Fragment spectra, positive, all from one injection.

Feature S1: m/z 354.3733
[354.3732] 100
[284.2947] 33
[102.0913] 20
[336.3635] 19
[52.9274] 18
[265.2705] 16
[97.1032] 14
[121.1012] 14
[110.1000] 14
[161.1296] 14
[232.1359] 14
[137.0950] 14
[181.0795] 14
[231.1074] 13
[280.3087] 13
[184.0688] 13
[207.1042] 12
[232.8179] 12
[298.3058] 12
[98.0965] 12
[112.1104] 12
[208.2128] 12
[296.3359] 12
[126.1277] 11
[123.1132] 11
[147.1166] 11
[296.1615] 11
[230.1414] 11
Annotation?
Ion formula probably C23H48NO+. Retention time: 625 s.

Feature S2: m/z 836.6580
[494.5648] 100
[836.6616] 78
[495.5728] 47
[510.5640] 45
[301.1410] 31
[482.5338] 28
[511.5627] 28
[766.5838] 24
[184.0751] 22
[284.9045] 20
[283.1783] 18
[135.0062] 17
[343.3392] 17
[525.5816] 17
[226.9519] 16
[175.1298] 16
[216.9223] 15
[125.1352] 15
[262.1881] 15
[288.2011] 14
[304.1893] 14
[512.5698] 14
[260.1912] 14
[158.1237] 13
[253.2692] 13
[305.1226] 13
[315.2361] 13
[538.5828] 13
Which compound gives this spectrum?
Ion formula probably C47H91NNaO9+. Another ion of the same compound would help confirm this. Retention time: 633 s.

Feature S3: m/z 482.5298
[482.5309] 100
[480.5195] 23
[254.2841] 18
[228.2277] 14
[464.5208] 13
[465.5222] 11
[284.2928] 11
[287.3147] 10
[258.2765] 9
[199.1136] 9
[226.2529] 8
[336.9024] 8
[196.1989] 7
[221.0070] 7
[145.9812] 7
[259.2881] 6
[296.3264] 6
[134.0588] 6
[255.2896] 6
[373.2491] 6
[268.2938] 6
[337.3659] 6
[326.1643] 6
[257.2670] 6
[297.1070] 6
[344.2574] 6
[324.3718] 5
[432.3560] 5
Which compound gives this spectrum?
The ion is C32H68NO+. This scan alone may not settle the call. Retention time: 727 s.

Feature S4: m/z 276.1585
[175.0630] 100 (C10H9NO2+•)
[188.0720] 18
[189.0760] 14
[147.0686] 13 (C9H9NO+•)
[202.0867] 12 (C12H12NO2+)
[276.1613] 10 (C16H22NO3+ precursor)
[274.1805] 10
[174.0522] 9
[176.0665] 7
[159.0492] 6
[124.0918] 6
[161.0710] 5
[173.1015] 5
[100.1110] 5 (C6H14N+)
[216.1028] 5 (C13H14NO2+)
[146.0589] 5 (C9H8NO+)
[190.0901] 5
[176.0905] 5
[190.1203] 5
[105.0368] 5
[132.0415] 4
[205.1202] 4
[127.8441] 4
[258.1631] 4
[130.0720] 4
[133.0565] 4
[190.8802] 4
Identity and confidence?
C16H22NO3+; most likely C16H21NO3 as [M+H]+. No structure assigned. Retention time: 718 s.
Possible structures for C16H21NO3 [M+H]+ (probability): 3-hydroxy-2-(7-hydroxyheptyl)-1H-quinolin-4-one, OCCCCCCCc1nc2ccccc2c(O)c1O (in silico) 0.10; CCCC(O)CCCc1nc2ccccc2c(O)c1O (in silico) 0.04; none of these 0.86

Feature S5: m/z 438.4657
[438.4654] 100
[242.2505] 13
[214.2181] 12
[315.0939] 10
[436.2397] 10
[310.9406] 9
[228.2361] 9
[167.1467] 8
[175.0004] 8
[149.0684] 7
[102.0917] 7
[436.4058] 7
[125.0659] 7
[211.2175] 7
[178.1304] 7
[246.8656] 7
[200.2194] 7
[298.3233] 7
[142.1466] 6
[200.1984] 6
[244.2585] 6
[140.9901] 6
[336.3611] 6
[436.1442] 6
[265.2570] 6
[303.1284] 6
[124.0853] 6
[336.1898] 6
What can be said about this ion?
Ion formula probably C29H60NO+. This scan alone may not settle the call. Retention time: 686 s.

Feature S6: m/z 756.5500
[184.0742] 100 (C5H15NO4P+)
[482.5304] 22 (C32H68NO+)
[754.6413] 14
[480.5478] 13 (C33H70N+)
[274.1762] 13
[573.4971] 12 (C34H70O4P+)
[481.5528] 11
[697.4720] 10
[146.9843] 9 (C4H4O4P+)
[483.5375] 8
[255.2394] 7
[185.0758] 7
[184.1149] 7
[143.1085] 6
[337.2706] 6
[484.5564] 6
[521.5313] 6 (C35H69O2+)
[698.4677] 6
[152.0836] 6
[485.3838] 6
[119.0930] 6
[366.3035] 6
[260.1645] 6 (C16H22NO2+)
[631.5349] 6
[753.6239] 6
[754.5489] 6
[164.9955] 6 (C4H6O5P+)
[146.8903] 5
What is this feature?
Ion formula probably C42H79NO8P+. Retention time: 624 s.

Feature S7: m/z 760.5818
[184.0727] 100 (C5H15NO4P+)
[494.5646] 29 (C34H72N+)
[185.0762] 17
[495.5719] 13
[482.5236] 11
[760.5861] 8 (C42H83NO8P+ precursor)
[146.9806] 8
[483.5259] 7
[339.2835] 7
[184.1114] 5 (C13H14N+)
[211.0873] 5
[479.4136] 5
[501.4664] 5 (C34H61O2+)
[757.5366] 5
[315.0086] 5
[425.1550] 5
[227.1201] 5
[432.8084] 4
[226.2133] 4
[233.1873] 4
[503.2841] 4
[158.9589] 4
[169.1260] 4
[496.5591] 4
[227.1590] 4
[435.5129] 4
[174.9870] 4
[223.1682] 4 (C14H23O2+)
Identity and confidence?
Probably PC 34:1, C42H82NO8P, as [M+H]+. Retention time: 650 s.

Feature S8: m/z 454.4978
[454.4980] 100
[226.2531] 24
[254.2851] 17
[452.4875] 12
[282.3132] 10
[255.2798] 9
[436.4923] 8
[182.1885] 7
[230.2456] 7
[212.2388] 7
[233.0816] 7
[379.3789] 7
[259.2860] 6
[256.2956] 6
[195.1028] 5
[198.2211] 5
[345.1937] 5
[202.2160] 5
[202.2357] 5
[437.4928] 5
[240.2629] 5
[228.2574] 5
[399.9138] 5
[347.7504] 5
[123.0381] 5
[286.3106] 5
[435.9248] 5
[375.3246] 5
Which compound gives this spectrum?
Ion formula probably C30H64NO+. Retention time: 700 s.

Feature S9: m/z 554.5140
[264.2685] 100 (C18H34N+)
[252.2678] 46 (C17H34N+)
[494.5649] 38
[552.5551] 19
[265.2747] 17
[282.2783] 16 (C18H36NO+)
[551.6248] 15
[510.5624] 14
[492.5477] 13
[495.5704] 12
[493.5517] 12
[283.2844] 10
[286.3110] 9 (C18H40NO+)
[552.6112] 8
[253.2734] 8
[519.4936] 7
[249.9617] 7
[260.1606] 6
[125.0997] 6
[283.1683] 6
[356.0625] 6
[265.1122] 6
[268.2891] 6
[266.2794] 6
[296.3329] 6
[350.3022] 6
[538.5270] 5
[361.1328] 5
Identity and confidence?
Probably Cer 34:1;O3, C34H67NO4, as [M+H]+. Retention time: 633 s.

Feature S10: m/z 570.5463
[311.2939] 100 (C20H39O2+)
[312.2984] 29
[124.0887] 21
[337.3721] 19
[283.2639] 14 (C18H35O2+)
[510.5568] 12
[433.2699] 12
[336.3608] 11 (C23H46N+)
[523.5220] 10
[245.0399] 9
[270.2781] 9 (C17H36NO+)
[95.0887] 9
[276.1681] 9
[300.2899] 9 (C18H38NO2+)
[511.5608] 9
[291.2368] 8
[256.2677] 8
[311.2365] 8
[314.2631] 8
[312.3436] 8
[567.5627] 8
[504.4559] 8
[383.4289] 7
[111.1142] 7
[130.0954] 7
[132.1005] 7
[147.1194] 7
[186.1272] 7
Annotation?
Ion formula probably C35H72NO4+. Retention time: 620 s.

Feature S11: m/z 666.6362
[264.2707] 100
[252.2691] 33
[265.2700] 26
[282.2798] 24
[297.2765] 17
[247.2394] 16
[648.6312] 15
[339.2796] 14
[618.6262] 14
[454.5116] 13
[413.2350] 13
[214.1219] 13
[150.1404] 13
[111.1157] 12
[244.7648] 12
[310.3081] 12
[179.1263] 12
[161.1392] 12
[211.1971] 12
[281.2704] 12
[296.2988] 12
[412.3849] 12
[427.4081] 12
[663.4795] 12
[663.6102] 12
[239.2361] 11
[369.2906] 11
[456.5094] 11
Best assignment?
The ion is C42H84NO4+. This scan alone may not settle the call. Retention time: 717 s.

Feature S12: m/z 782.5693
[260.1669] 100
[288.1939] 45 (C18H26NO2+)
[184.0745] 43 (C12H10NO+)
[261.1689] 35
[286.1793] 23
[724.4999] 21 (C41H73O8P+•)
[495.5322] 17
[782.5715] 14 (C44H81NO8P+ precursor)
[645.5400] 13 (C41H74O3P+)
[494.5311] 12 (C33H68NO+)
[411.6630] 12
[261.0981] 11
[508.5786] 10 (C35H74N+)
[510.5579] 10 (C34H72NO+)
[185.0847] 10
[260.9764] 10
[146.9826] 10
[646.5582] 10
[599.4188] 9
[601.5474] 9
[538.5983] 9
[104.9926] 9
[291.9153] 9
[359.0247] 9
[599.5081] 9
[211.1059] 8
[723.6036] 8
[141.9033] 8
Best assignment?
Probably PC 36:4, C44H80NO8P, as [M+H]+. Retention time: 680 s.

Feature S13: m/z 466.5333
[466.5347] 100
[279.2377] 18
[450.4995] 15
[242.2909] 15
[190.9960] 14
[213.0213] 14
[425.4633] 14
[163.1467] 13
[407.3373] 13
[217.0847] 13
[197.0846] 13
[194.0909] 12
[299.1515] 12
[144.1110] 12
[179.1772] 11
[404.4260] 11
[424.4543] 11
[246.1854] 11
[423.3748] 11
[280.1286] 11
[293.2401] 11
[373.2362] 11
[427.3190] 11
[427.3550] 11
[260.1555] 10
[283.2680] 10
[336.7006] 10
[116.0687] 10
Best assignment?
Ion formula probably C32H68N+. This scan alone may not settle the call. Some main peaks are unassigned, so the spectrum may be mixed. Retention time: 657 s.

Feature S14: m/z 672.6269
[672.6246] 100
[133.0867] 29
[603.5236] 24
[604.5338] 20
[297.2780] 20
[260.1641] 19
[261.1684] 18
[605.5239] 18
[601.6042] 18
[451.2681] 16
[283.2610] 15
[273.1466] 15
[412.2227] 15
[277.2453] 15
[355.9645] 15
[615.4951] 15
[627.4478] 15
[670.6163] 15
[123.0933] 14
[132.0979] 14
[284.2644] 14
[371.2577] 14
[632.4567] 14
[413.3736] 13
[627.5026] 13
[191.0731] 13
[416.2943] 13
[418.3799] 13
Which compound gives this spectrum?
Ion formula probably C42H83NNaO3+. Another ion of the same compound would help confirm this. Some main peaks are unassigned, so the spectrum may be mixed. Retention time: 695 s.

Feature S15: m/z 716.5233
[577.5223] 100
[575.5037] 59 (C37H67O4+)
[576.5077] 40 (C33H71NO4P+)
[494.5730] 23
[184.0726] 22 (C5H15NO4P+)
[209.0485] 18
[632.3674] 17
[263.2363] 17 (C18H31O+)
[462.3494] 14
[333.1980] 14
[578.5193] 13
[221.1338] 13
[327.2489] 13
[239.2382] 13 (C16H31O+)
[211.0249] 12
[483.4308] 12
[274.0741] 11 (C15H15O3P+•)
[306.2868] 11
[575.7848] 11
[266.2559] 11
[714.5865] 11
[214.1518] 11
[295.2593] 11
[497.4615] 11 (C34H59NO+•)
[575.8325] 11
[714.5437] 11
[306.2451] 10
[300.2637] 10
Annotation?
Ion formula probably C39H75NO8P+. Retention time: 641 s.

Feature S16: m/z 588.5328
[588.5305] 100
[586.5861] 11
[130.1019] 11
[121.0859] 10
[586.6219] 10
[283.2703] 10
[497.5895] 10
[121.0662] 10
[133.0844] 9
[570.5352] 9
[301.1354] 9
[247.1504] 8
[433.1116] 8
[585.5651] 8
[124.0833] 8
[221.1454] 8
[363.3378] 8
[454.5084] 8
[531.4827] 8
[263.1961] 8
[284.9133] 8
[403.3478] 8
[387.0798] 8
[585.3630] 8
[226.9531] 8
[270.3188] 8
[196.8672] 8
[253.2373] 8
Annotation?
Ion formula probably C36H71NNaO3+. Another ion of the same compound would help confirm this. Retention time: 725 s.

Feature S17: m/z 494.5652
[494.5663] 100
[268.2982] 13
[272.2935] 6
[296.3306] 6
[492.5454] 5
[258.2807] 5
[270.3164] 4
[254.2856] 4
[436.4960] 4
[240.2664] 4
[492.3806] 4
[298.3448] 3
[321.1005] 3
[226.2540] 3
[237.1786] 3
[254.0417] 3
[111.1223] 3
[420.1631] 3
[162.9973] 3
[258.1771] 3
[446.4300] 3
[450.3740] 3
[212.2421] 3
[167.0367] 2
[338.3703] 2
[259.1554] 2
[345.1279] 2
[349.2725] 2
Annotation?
Ion formula probably C34H72N+. Retention time: 623 s.

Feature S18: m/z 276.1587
[175.0630] 100 (C10H9NO2+•)
[202.0862] 41 (C12H12NO2+)
[274.1805] 19
[176.0641] 19
[147.0666] 16
[146.0587] 15
[188.0698] 13 (C11H10NO2+)
[203.0913] 10
[191.0561] 8
[162.0584] 8
[176.1222] 7
[117.0725] 6
[216.1044] 6
[164.1126] 6
[200.0871] 6
[91.0784] 6
[177.1261] 5 (C12H17O+)
[191.0863] 5 (C15H11+)
[179.0785] 5
[178.0547] 5
[130.0651] 5 (C9H8N+)
[170.9768] 5
[189.0719] 5
[189.1404] 5
[174.0572] 5
[133.0497] 4
[190.0847] 4 (C11H12NO2+)
[173.0860] 4
Which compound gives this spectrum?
C16H22NO3+; most likely C16H21NO3 as [M+H]+. No structure assigned. This scan alone may not settle the call. Retention time: 684 s.

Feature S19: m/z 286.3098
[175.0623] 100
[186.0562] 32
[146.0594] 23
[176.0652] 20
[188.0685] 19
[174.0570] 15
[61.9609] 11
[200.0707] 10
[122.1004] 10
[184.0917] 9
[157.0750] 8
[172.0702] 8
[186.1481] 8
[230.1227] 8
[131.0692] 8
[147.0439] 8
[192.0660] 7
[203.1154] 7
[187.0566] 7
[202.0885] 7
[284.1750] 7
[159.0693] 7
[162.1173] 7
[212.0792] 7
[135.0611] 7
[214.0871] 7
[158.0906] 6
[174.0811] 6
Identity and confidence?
Ion formula probably C18H40NO+. This scan alone may not settle the call. Some main peaks are unassigned, so the spectrum may be mixed. Retention time: 665 s.

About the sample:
Species named by the depositors: Pseudomonas aeruginosa group
Mass spectrometer: maXis
Study design: Sputum samples from people with cystic fibrosis, healthy controls and a control group were grown in artificial media mimicking the CF lung at different pH values. The design tests how medium pH affects the metabolome of the resulting cultures. Raw sputum samples are also included.
Sample metadata: setting: pH 8; material: sputum culture in artificial CF medium; health: cystic fibrosis
Project: WinCF pH Experiments
Tags: cystic fibrosis
MassIVE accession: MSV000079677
